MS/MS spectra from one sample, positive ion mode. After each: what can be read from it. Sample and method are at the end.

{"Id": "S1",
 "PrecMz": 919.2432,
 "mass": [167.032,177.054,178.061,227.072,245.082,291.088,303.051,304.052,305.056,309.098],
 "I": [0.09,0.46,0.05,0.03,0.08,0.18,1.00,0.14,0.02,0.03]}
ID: Ion formula C42H47O23+; adduct and structure open. This ion alone may not settle the call. Elutes at 1.9 min.

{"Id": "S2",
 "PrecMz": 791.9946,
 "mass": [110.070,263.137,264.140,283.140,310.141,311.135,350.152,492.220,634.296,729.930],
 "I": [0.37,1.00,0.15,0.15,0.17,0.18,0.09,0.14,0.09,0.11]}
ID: Low-mass fragments fit 110.070 C5H8N3+. No formula scored well. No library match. Elutes at 2.0 min.

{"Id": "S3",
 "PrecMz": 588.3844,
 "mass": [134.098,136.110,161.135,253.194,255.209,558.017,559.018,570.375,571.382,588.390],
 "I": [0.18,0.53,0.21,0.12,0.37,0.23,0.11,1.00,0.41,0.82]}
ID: No formula scored well. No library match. Elutes at 2.2 min.

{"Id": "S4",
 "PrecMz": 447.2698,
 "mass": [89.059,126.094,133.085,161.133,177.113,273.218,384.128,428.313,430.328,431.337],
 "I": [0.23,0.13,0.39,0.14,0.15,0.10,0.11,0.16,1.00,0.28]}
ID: No formula scored well. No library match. Elutes at 2.5 min.

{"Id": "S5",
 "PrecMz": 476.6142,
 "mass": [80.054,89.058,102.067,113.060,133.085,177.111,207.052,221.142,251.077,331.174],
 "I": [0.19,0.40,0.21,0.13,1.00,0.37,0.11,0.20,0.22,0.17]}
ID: Low-mass fragments fit 113.060 C6H9O2+. No formula scored well. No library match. Elutes at 2.6 min.

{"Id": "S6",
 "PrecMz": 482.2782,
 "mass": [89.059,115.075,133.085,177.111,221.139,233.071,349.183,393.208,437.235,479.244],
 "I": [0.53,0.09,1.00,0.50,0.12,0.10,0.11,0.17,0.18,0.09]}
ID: Low-mass fragments fit 115.075 C6H11O2+, 89.059 C4H9O2+. No formula scored well. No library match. Elutes at 2.6 min.

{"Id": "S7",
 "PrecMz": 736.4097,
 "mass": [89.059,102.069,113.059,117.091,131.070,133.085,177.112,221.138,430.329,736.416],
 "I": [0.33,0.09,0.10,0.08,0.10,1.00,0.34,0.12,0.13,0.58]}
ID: Low-mass fragments fit 131.070 C6H11O3+, 117.091 C6H13O2+, 113.059 C6H9O2+, 89.059 C4H9O2+. No formula scored well. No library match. Elutes at 2.6 min.

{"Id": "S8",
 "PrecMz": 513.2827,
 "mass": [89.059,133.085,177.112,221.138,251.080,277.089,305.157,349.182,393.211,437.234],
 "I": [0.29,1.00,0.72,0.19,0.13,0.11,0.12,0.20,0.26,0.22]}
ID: Low-mass fragments fit 89.059 C4H9O2+. No formula scored well. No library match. Elutes at 2.6 min.

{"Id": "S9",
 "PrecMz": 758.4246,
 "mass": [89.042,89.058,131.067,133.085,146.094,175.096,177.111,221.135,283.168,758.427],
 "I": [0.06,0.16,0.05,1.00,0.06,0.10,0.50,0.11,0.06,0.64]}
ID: Low-mass fragments fit 133.085 C6H13O3+. No formula scored well. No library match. Elutes at 2.6 min.

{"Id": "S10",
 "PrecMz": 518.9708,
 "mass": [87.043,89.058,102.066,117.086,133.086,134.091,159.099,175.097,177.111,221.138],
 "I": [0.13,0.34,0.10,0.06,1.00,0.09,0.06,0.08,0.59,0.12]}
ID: Low-mass fragments fit 133.086 C6H13O3+, 87.043 C4H7O2+. No formula scored well. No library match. Elutes at 2.6 min.

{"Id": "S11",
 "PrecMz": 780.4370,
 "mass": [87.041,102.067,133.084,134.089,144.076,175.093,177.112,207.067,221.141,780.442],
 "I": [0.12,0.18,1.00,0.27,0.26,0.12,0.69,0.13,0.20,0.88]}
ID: Low-mass fragments fit 144.076 C5H10N3O2+. No formula scored well. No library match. Elutes at 2.6 min.

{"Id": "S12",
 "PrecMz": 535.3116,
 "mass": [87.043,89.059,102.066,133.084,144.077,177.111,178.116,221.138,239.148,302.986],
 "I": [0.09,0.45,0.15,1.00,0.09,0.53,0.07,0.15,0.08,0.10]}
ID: Low-mass fragments fit 102.066 C3H8N3O+, 87.043 C4H7O2+. No formula scored well. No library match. Elutes at 2.7 min.

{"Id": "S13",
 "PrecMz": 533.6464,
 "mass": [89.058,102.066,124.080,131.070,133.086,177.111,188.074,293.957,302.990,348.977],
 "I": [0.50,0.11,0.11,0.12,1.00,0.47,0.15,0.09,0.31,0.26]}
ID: Low-mass fragments fit 133.086 C6H13O3+, 131.070 C6H11O3+, 102.066 C3H8N3O+. No formula scored well. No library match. Elutes at 2.7 min.

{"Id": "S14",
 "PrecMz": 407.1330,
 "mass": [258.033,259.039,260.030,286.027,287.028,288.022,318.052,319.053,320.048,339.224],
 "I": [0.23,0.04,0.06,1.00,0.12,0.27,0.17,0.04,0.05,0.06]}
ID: Ion formula C20H24ClN2O5+; adduct and structure open. Some main peaks are unassigned, so the spectrum may be mixed. Elutes at 2.7 min.

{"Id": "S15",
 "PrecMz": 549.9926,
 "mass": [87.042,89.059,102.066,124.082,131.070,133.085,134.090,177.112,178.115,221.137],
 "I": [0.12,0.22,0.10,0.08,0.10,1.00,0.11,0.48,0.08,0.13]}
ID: Low-mass fragments fit 131.070 C6H11O3+, 89.059 C4H9O2+. No formula scored well. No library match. Elutes at 2.7 min.

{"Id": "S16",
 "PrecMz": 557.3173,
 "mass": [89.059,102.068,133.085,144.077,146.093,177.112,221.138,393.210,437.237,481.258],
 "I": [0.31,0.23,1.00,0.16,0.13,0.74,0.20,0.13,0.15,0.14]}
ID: Low-mass fragments fit 89.059 C4H9O2+. No formula scored well. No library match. Elutes at 2.7 min.

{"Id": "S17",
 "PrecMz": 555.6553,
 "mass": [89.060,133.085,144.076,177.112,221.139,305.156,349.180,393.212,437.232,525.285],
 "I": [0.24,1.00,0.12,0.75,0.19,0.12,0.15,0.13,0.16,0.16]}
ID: Low-mass fragments fit 144.076 C5H10N3O2+, 89.060 C4H9O2+. No formula scored well. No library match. Elutes at 2.7 min.

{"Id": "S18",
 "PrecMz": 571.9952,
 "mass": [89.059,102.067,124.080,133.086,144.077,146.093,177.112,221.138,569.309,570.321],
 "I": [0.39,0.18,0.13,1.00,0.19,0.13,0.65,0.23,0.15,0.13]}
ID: Low-mass fragments fit 133.086 C6H13O3+, 89.059 C4H9O2+. No formula scored well. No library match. Elutes at 2.7 min.

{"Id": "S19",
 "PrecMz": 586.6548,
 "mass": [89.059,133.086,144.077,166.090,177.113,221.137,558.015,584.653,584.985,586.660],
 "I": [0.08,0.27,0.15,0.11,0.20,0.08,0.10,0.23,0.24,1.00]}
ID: Low-mass fragments fit 133.086 C6H13O3+, 89.059 C4H9O2+. No formula scored well. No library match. Elutes at 2.7 min.

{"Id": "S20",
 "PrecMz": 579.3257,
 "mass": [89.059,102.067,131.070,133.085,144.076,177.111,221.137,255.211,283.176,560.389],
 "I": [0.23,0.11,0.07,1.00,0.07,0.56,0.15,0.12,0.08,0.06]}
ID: Low-mass fragments fit 144.076 C5H10N3O2+, 131.070 C6H11O3+, 89.059 C4H9O2+. No formula scored well. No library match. Elutes at 2.7 min.

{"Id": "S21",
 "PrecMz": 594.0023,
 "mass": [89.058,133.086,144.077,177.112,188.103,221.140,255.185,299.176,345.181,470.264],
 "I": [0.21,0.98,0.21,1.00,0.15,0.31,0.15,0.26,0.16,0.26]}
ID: Low-mass fragments fit 133.086 C6H13O3+. No formula scored well. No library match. Elutes at 2.7 min.

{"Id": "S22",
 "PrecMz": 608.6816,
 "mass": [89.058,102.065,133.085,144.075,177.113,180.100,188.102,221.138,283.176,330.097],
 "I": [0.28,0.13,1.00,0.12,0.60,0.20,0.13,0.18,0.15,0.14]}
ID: Low-mass fragments fit 102.065 C3H8N3O+. No formula scored well. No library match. Elutes at 2.7 min.

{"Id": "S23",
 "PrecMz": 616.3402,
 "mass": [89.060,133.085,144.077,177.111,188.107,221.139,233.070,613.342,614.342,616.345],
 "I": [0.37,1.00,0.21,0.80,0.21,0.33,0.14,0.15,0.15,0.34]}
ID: Low-mass fragments fit 89.060 C4H9O2+. No formula scored well. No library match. Elutes at 2.8 min.

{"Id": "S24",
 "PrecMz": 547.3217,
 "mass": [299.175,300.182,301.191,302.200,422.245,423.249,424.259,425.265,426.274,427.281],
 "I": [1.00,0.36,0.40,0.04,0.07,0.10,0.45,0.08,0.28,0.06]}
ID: Ion C32H43N4O4+, likely [M+H]+ of C32H42N4O4; structure open. Class: Tetrapyrroles and derivatives. Elutes at 2.9 min.
Peaks: m/z 299.175 C18H23N2O2+ | m/z 300.182 C18H24N2O2+• | m/z 301.191 C18H25N2O2+ | m/z 422.245 C30H32NO+ (C2H11N3O3 lost) | m/z 424.259 C25H34N3O3+ (C7H9NO lost) | m/z 426.274 C25H36N3O3+ (C7H7NO lost)

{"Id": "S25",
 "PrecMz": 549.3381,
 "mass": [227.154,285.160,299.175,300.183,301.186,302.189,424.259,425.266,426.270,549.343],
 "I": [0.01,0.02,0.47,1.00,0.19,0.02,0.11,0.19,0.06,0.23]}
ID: Ion C32H45N4O4+, likely [M+H]+ of C32H44N4O4; structure open. A better scan would help confirm this. Elutes at 3.0 min.
Peaks: m/z 299.175 C18H23N2O2+ | m/z 300.183 C18H24N2O2+• | m/z 424.259 C25H34N3O3+ (C7H11NO lost) | m/z 425.266 C27H37O4+ (C5H8N4 lost) | m/z 549.343 precursor

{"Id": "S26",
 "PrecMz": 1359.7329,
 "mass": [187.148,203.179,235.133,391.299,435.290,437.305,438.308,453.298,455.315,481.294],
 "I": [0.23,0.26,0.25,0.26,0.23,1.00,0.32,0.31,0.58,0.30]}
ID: Likely Coreanoside F1, CC1CCC2(C(=O)OC3OC(CO)C(O)C(O)C3O)CCC3(C)C(=CCC4C5(C)CC(O)C(O)C(C)(C(=O)OC6C(O)CC7(C)C(CCC8(C)C7CC=C7C9C(C(=O)OC%10OC(CO)C(O)C(O)C%10O)(CCC(C)C9(C)O)CCC78C)C6(CO)C(=O)O)C5CCC43C)C2C1(C)O or a close isomer (C72H110O24, [M+H]+). Elutes at 3.0 min.
Ranked candidates for C72H110O24 [M+H]+: Coreanoside F1, CC1CCC2(C(=O)OC3OC(CO)C(O)C(O)C3O)CCC3(C)C(=CCC4C5(C)CC(O)C(O)C(C)(C(=O)OC6C(O)CC7(C)C(CCC8(C)C7CC=C7C9C(C(=O)OC%10OC(CO)C(O)C(O)C%10O)(CCC(C)C9(C)O)CCC78C)C6(CO)C(=O)O)C5CCC43C)C2C1(C)O (0.31) | CC1(C)CCC2(C(=O)OC3OC(CO)C(O)C(O)C3O)CCC3(C)C(=CCC4C5(C)CC(O)C(O)C(C)(C(=O)OC6C(O)CC7(C)C(CCC8(C)C7CC=C7C9C(O)C(C)(C)CCC9(C(=O)OC9OC(CO)C(O)C(O)C9O)CCC78C)C6(CO)C(=O)O)C5CCC43C)C2C1O (0.07) | other (0.62)
Peaks: m/z 187.148 C14H19+ | m/z 203.179 C15H23+ | m/z 235.133 C14H19O3+ | m/z 391.299 C28H39O+ | m/z 435.290 C29H39O3+ | m/z 437.305 C29H41O3+ | m/z 453.298 C29H41O4+ | m/z 455.315 C29H43O4+ | m/z 481.294 C30H41O5+

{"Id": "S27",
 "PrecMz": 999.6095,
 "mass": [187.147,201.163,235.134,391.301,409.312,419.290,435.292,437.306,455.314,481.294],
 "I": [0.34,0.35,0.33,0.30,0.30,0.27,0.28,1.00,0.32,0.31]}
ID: No formula scored well. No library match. Elutes at 3.0 min.

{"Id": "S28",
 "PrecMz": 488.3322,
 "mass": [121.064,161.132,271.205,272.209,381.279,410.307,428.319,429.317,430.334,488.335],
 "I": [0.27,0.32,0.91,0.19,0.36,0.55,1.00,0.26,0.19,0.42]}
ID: Ion formula C29H46NO5+; adduct and structure open. A better scan would help confirm this. Elutes at 3.3 min.

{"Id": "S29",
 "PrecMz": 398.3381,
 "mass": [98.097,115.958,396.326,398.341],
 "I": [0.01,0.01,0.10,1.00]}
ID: Ion formula C27H44NO+; adduct and structure open. Elutes at 3.3 min.

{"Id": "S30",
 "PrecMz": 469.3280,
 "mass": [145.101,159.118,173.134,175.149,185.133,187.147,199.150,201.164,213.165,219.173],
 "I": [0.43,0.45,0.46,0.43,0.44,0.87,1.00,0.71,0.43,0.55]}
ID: Ion formula C30H45O4+; adduct and structure open. A better scan would help confirm this. Elutes at 3.3 min.

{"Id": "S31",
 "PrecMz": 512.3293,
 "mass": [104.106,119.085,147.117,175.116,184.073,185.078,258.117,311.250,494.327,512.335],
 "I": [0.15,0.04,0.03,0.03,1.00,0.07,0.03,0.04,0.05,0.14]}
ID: Tentatively the lipid LPC 16:0;O (C24H50NO8P, [M+H]+). Elutes at 3.4 min.
Peaks: m/z 104.106 C5H14NO+ | m/z 184.073 C5H15NO4P+ | m/z 512.335 precursor

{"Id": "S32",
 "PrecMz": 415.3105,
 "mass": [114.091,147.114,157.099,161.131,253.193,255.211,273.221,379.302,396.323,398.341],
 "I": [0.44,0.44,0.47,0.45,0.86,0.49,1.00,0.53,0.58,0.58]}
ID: No formula scored well. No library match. Elutes at 3.5 min.

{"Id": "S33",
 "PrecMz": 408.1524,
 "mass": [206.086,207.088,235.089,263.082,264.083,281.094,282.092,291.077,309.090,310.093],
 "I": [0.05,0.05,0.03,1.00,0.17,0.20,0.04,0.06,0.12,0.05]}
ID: Ion C22H22N3O5+, likely [M+H]+ of C22H21N3O5; structure open. Elutes at 3.6 min.
Ranked candidates for C22H21N3O5 [M+H]+: CC(C)C(NC(=O)c1cc2c([nH]c3ccccc32)c(-c2ccc(CO)o2)n1)C(=O)O (in silico) (0.23) | other (0.77)
Peaks: m/z 263.082 C16H11N2O2+ (C6H11NO3 lost) | m/z 291.077 C17H11N2O3+ (C5H11NO2 lost)

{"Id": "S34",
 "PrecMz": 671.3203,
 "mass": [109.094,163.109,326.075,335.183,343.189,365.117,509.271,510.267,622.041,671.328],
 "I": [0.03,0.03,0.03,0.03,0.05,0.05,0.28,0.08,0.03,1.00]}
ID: Neutral losses: C6H10O5 to 509.271. Tentative formulas, best first: C31H52NaO14+ 0.26. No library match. Elutes at 3.7 min.

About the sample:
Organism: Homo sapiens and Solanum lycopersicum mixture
Acquired on: maXis
Serum percent: 25
Material: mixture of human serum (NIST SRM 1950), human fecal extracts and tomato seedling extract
Extract: 70/30 methanol/water, SPE Oasis HLB
Title: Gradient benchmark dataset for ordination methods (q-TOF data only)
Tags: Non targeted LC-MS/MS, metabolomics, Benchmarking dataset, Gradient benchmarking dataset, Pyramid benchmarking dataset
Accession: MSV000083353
